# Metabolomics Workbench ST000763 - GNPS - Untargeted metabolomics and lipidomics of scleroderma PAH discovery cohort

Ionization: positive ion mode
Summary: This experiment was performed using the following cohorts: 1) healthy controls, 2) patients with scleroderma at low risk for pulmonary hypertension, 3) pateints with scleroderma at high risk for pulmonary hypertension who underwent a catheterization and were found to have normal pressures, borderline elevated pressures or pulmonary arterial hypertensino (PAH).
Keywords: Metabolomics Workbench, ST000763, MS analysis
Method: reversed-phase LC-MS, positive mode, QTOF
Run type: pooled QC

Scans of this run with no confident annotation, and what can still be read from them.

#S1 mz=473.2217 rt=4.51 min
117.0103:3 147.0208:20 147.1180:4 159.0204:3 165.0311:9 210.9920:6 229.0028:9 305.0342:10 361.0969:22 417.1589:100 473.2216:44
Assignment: Neutral losses: C4H8 to 417.1589. Formula candidates: C23H39O6P2+ 0.22. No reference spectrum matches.

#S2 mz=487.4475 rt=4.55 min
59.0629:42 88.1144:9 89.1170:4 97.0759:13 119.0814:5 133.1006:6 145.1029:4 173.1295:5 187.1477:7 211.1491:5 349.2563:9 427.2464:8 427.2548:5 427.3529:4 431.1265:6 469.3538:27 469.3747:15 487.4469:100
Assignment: Low-mass fragments fit 133.1006 C10H13+, 119.0814 C4H11N2O2+, 97.0759 C5H9N2+. Formula: undetermined. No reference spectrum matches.

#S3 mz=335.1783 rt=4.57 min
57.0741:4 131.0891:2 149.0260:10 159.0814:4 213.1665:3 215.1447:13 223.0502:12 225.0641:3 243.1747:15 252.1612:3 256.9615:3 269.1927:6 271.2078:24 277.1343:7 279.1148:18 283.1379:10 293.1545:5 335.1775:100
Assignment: Best ion formula, uncertain: C19H28O3P+. May be an in-source fragment.

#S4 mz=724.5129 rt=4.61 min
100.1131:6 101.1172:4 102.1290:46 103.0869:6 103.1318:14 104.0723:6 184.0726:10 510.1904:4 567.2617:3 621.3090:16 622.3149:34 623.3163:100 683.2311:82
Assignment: Low-mass fragments fit 103.0869 C4H11N2O+, 100.1131 C6H14N+. Formula: undetermined. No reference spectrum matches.

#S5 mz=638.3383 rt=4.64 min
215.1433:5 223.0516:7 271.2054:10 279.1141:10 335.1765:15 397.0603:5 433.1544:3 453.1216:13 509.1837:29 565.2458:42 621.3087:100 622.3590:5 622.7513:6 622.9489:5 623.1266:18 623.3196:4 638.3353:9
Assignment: Best ion formula, uncertain: C33H54NO7P2+. Confidence 0.59.
Assigned peaks: 215.1433 = C15H19O+; 223.0516 = C11H12O3P+; 271.2054 = C19H27O+; 397.0603 = C17H19O7P2+; 453.1216 = C21H27O7P2+; 509.1837 = C25H35O7P2+; 565.2458 = C29H43O7P2+ loss of C4H11N; 621.3087 = C33H51O7P2+ loss of NH3; 638.3353 = C33H54NO7P2+ precursor
Candidates for C33H50O7P2 [M+NH4]+, with the chance of each: CC(C)(C)c1ccc(OP2OCC3(CO2)COP(=O)(Oc2ccc(C(C)(C)C)cc2C(C)(C)C)OC3)c(C(C)(C)C)c1 (39%); none of these (61%)

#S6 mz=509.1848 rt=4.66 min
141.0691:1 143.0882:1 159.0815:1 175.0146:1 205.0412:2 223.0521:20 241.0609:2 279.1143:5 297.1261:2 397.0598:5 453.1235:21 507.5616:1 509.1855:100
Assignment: Reads as metal adduct ion. Confidence 0.66.

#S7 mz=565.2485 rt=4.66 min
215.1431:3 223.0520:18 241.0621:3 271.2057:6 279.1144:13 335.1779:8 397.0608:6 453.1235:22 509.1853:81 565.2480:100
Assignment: Best ion formula, uncertain: C29H43O7P2+. Confidence 0.58.
Assigned peaks: 215.1431 = C15H19O+; 223.0520 = C11H12O3P+; 271.2057 = C19H27O+; 279.1144 = C15H20O3P+; 397.0608 = C17H19O7P2+; 453.1235 = C21H27O7P2+; 509.1853 = C25H35O7P2+ loss of C4H8; 565.2480 = C29H43O7P2+ precursor

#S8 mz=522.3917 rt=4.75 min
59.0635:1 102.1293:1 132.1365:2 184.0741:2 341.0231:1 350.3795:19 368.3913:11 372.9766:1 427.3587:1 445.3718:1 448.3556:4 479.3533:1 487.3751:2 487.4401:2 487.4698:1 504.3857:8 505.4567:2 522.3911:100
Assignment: A weak lead: LPE O-22:1, C27H56NO6P, [M+H]+. This scan alone may not settle the call. Confidence 0.82.
Assigned peaks: 184.0741 = C5H15NO4P+; 350.3795 = C24H48N+; 368.3913 = C24H50NO+; 448.3556 = C24H51NO4P+ loss of C3H6O2; 522.3911 = C27H57NO6P+ precursor

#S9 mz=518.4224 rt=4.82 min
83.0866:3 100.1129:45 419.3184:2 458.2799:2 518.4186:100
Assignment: Low-mass fragments fit 100.1129 C6H14N+, 83.0866 C6H11+. Formula candidates: C29H60NO4S+ 0.36; C32H56NO4+ 0.20. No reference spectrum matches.

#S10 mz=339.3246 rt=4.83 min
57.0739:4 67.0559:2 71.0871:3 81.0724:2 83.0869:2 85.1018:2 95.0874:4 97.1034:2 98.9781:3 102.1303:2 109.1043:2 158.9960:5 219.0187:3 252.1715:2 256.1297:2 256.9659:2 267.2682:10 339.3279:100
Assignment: Low-mass fragments fit 85.1018 C6H13+. Formula: undetermined. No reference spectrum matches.

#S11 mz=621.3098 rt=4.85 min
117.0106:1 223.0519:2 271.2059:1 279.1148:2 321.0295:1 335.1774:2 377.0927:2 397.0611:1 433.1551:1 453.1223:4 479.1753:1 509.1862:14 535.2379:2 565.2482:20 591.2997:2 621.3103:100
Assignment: C33H51O7P2+; most likely C33H50O7P2 as [M+H]+. No structure assigned. Confidence 0.88.
Assigned peaks: 223.0519 = C11H12O3P+; 271.2059 = C19H27O+; 279.1148 = C15H20O3P+; 321.0295 = C11H15O7P2+; 335.1774 = C19H28O3P+; 377.0927 = C15H23O7P2+; 397.0611 = C17H19O7P2+; 433.1551 = C19H31O7P2+; 453.1223 = C21H27O7P2+; 479.1753 = C24H33O6P2+; 509.1862 = C25H35O7P2+; 535.2379 = C28H41O6P2+ loss of C5H10O; 565.2482 = C29H43O7P2+ loss of C4H8; 591.2997 = C32H49O6P2+ loss of CH2O; 621.3103 = C33H51O7P2+ precursor
Candidates for C33H50O7P2 [M+H]+, with the chance of each: CC(C)(C)c1ccc(OP2OCC3(CO2)COP(=O)(Oc2ccc(C(C)(C)C)cc2C(C)(C)C)OC3)c(C(C)(C)C)c1 (30%); CC(C)(C)c1ccc(OP2(=O)OCC3(CO2)COP(=O)(c2ccc(C(C)(C)C)cc2C(C)(C)C)OC3)c(C(C)(C)C)c1 (in silico) (4%); none of these (66%)

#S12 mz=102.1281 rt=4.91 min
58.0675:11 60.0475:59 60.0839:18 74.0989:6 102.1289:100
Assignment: Best ion formula, uncertain: C6H16N+.

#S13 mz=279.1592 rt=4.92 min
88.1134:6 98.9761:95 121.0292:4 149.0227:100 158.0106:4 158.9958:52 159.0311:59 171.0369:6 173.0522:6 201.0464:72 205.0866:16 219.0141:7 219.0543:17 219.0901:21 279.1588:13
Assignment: Probably not a sample metabolite as such: calcium adduct ion, CaC10H27N2O4+. Confidence 0.73.

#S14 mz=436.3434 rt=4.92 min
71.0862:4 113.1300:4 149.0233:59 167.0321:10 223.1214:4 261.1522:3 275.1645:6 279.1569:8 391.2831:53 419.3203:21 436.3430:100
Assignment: Best ion formula, uncertain: C26H46NO4+. This scan alone may not settle the call. Confidence 0.70.
Assigned peaks: 71.0862 = C5H11+; 149.0233 = C8H5O3+; 391.2831 = C24H39O4+ loss of C2H7N; 436.3430 = C26H46NO4+ precursor
Candidates for C26H42O4 [M+NH4]+, with the chance of each: Dinonyl phthalate, CCCCCCCCCOC(=O)c1ccccc1C(=O)OCCCCCCCCC (14%); Octyl decyl phthalate, CCCCCCCCCCOC(=O)c1ccccc1C(=O)OCCCCCCCC (9%); 1-O-heptyl 2-O-undecyl benzene-1,2-dicarboxylate, CCCCCCCCCCCOC(=O)c1ccccc1C(=O)OCCCCCCC (5%); 2-octadecoxycarbonylbenzoic acid, CCCCCCCCCCCCCCCCCCOC(=O)c1ccccc1C(=O)O (3%); none of these (69%)

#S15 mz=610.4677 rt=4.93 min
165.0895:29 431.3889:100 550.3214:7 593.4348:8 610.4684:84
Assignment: C35H64NO7+; most likely C35H60O7 as [M+NH4]+. No structure assigned. This scan alone may not settle the call. Confidence 0.78.
Assigned peaks: 431.3889 = C29H51O2+; 610.4684 = C35H64NO7+ precursor
Candidates for C35H60O7 [M+NH4]+, with the chance of each: Cc1c(C)c2c(c(C)c1OC1OC(CO)C(O)C(O)C1O)CCC(C)(CCCC(C)CCCC(C)CCCC(C)C)O2 (33%); Cc1c(C)c2c(c(C)c1OC1OC(C(O)CO)C(O)C1O)CCC(C)(CCCC(C)CCCC(C)CCCC(C)C)O2 (3%); none of these (64%)
